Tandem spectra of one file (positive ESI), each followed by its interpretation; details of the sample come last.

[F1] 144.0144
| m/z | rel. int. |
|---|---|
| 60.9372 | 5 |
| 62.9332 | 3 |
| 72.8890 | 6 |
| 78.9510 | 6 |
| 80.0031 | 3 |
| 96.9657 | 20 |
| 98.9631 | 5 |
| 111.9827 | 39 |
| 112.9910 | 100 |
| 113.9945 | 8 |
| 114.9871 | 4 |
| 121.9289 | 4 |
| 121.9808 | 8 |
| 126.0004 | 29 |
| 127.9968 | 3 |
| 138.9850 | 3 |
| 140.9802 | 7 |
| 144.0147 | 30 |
Likely inorganic or metal-containing ion. Eluted at 566 s.

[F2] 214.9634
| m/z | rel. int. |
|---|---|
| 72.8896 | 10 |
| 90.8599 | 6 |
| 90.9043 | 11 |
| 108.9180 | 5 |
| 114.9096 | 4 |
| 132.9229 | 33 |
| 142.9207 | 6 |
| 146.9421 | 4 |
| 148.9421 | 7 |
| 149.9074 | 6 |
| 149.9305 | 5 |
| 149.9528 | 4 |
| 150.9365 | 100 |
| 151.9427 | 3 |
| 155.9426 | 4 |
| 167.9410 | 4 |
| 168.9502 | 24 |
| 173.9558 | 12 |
Likely inorganic or metal-containing ion. Eluted at 566 s.

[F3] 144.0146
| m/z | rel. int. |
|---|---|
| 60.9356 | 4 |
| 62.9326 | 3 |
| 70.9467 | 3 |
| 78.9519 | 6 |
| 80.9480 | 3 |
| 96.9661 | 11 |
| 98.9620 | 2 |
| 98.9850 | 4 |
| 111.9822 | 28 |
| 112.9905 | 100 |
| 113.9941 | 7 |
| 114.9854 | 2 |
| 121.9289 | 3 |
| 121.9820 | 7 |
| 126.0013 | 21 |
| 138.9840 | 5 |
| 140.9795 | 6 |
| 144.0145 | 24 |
Likely inorganic or metal-containing ion. Eluted at 567 s.

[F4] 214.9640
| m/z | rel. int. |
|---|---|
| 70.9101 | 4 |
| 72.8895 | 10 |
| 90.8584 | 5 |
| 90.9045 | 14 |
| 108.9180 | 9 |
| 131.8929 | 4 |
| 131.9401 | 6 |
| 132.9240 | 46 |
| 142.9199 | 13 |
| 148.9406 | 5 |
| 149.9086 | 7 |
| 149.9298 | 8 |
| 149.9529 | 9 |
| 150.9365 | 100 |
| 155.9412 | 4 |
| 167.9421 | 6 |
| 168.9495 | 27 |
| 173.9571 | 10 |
Likely inorganic or metal-containing ion. Eluted at 568 s.

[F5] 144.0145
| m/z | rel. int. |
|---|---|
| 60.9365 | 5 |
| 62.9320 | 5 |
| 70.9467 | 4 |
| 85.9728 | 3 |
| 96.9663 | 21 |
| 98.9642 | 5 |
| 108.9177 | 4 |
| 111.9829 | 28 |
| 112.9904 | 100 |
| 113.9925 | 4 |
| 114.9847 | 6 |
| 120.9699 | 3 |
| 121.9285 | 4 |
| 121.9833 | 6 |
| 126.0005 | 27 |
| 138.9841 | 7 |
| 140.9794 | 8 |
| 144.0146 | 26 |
Likely inorganic or metal-containing ion. Eluted at 569 s.

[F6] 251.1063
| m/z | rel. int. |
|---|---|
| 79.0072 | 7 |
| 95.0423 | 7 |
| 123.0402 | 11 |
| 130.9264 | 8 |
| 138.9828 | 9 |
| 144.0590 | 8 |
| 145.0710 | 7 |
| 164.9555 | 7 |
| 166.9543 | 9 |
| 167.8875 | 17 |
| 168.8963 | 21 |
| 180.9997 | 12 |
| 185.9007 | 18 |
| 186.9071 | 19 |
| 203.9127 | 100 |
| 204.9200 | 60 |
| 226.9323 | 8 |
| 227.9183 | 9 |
Likely inorganic or metal-containing ion. Eluted at 578 s.

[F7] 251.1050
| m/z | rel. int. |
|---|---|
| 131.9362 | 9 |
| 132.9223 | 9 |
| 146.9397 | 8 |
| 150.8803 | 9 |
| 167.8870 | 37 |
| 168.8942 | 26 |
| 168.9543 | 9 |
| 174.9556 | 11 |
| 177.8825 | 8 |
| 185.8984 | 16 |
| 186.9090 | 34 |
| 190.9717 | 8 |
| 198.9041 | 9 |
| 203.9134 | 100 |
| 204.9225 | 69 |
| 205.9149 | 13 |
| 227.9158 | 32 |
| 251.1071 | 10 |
Likely inorganic or metal-containing ion. Eluted at 580 s.

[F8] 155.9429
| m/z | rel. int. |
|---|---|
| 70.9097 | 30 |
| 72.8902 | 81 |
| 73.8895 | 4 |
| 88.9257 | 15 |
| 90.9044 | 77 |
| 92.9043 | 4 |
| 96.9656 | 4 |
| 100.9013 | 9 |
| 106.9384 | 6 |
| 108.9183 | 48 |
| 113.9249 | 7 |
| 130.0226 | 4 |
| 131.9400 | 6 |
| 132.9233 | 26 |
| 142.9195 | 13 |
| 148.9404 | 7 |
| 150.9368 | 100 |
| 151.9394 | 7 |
Likely inorganic or metal-containing ion. Eluted at 582 s.

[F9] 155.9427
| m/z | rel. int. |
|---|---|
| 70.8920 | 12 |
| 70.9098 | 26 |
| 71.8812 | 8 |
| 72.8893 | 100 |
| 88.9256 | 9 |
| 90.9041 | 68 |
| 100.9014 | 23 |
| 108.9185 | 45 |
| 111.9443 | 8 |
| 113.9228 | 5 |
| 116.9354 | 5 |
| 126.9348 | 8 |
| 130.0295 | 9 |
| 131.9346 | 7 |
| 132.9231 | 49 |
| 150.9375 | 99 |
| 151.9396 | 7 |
Likely inorganic or metal-containing ion. Eluted at 585 s.

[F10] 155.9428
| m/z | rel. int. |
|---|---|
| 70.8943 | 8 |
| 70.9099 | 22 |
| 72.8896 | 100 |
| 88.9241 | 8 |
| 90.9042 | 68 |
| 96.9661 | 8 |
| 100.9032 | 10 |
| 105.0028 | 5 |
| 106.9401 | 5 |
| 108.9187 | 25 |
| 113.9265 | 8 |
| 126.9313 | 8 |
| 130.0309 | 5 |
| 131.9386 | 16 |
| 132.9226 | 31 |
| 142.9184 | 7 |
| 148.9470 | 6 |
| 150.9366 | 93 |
Likely inorganic or metal-containing ion. Eluted at 586 s.

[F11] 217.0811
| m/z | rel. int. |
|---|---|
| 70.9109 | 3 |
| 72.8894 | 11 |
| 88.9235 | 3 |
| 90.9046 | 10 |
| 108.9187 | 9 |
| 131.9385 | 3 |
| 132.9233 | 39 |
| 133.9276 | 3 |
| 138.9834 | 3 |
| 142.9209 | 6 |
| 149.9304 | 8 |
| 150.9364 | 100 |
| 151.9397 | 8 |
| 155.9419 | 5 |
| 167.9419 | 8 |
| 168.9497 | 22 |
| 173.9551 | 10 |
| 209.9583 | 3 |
Likely inorganic or metal-containing ion. Eluted at 589 s.

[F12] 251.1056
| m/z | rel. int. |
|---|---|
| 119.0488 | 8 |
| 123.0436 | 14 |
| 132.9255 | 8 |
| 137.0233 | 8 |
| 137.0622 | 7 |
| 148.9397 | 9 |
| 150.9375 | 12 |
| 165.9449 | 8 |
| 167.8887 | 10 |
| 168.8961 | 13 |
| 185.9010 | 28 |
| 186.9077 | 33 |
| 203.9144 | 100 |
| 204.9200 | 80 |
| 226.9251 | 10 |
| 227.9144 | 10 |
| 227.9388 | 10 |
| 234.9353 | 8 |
Likely inorganic or metal-containing ion. This scan alone may not settle the call. Eluted at 589 s.

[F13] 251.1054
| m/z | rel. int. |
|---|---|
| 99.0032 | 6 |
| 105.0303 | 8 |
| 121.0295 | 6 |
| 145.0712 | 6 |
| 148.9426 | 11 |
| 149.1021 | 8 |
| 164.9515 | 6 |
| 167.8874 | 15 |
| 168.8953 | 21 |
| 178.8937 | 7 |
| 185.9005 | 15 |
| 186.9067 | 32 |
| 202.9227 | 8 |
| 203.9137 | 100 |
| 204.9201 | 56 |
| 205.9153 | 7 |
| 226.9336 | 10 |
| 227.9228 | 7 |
Likely inorganic or metal-containing ion. Eluted at 591 s.

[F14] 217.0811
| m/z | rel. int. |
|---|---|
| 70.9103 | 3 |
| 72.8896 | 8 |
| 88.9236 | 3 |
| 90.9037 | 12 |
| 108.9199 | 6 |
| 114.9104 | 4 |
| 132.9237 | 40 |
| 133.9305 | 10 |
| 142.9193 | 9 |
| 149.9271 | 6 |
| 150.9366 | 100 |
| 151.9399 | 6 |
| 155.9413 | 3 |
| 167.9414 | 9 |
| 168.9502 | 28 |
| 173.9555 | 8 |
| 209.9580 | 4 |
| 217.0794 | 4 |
Likely inorganic or metal-containing ion. Eluted at 592 s.

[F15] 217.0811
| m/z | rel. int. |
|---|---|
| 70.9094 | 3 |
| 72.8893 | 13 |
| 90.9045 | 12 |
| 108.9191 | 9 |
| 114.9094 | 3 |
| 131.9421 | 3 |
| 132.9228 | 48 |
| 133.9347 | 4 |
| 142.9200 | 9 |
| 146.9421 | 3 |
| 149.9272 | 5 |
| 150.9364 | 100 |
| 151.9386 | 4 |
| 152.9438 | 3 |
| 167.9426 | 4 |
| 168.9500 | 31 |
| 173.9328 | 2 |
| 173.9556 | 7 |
Likely inorganic or metal-containing ion. Eluted at 594 s.

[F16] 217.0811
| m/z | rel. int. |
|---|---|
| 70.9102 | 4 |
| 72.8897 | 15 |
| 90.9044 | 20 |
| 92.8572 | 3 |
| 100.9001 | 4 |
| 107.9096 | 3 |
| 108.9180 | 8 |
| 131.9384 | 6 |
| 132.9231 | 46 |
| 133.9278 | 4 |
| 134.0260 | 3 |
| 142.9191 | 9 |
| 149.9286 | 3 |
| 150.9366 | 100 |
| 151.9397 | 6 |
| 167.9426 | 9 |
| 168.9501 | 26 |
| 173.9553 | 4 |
Likely inorganic or metal-containing ion. Eluted at 596 s.

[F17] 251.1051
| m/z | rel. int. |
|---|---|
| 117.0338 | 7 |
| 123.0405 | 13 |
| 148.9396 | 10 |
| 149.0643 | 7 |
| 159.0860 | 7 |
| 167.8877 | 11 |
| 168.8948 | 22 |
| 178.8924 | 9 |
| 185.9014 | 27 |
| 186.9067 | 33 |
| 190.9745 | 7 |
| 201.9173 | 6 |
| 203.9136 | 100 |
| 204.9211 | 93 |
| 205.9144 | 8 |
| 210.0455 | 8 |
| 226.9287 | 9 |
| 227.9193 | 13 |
Likely inorganic or metal-containing ion. Eluted at 596 s.

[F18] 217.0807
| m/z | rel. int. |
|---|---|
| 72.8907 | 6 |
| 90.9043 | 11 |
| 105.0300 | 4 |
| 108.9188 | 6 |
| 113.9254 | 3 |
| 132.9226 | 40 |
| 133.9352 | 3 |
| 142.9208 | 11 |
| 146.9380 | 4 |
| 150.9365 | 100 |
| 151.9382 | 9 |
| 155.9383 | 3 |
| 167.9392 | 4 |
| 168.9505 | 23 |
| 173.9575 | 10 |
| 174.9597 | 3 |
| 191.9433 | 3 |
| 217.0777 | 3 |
Likely inorganic or metal-containing ion. Eluted at 598 s.

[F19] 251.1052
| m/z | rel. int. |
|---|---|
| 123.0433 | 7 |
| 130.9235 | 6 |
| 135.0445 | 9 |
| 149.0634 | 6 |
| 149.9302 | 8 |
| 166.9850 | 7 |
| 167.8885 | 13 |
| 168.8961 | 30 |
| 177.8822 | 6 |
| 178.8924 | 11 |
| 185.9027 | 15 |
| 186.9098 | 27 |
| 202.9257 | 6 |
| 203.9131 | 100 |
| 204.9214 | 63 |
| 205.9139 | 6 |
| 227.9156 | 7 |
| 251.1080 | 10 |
Likely inorganic or metal-containing ion. Eluted at 598 s.

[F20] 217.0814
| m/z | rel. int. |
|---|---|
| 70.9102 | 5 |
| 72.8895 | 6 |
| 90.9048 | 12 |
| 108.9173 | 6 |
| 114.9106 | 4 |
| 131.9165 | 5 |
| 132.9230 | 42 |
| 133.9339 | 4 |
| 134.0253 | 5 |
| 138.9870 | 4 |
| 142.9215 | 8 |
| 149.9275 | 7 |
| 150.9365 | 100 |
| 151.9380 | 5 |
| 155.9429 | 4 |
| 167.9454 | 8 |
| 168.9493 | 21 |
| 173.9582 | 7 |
Likely inorganic or metal-containing ion. Eluted at 600 s.

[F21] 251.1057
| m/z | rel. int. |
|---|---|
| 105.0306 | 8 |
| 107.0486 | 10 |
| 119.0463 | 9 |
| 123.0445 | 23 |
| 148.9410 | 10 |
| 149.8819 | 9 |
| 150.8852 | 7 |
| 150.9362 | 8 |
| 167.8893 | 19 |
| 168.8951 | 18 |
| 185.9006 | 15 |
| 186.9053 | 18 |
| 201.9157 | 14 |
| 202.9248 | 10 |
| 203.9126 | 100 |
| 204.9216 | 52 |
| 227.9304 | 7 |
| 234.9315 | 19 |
Likely inorganic or metal-containing ion. Eluted at 600 s.

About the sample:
Source: Pseudo-nitzschia multistriata
MS platform: impact HD
Preparation in this study: Cells dried and extracted with methanol; supernatants extracted by C18 solid phase extraction and eluted with methanol. UPLC Kinetex C18 column, Bruker Maxis Impact Q-TOF, ESI positive mode.
Material: culture supernatant (exometabolome)
Extract: methanol; C18 solid phase extraction
Study: Pseudo-nitzschia multistriata
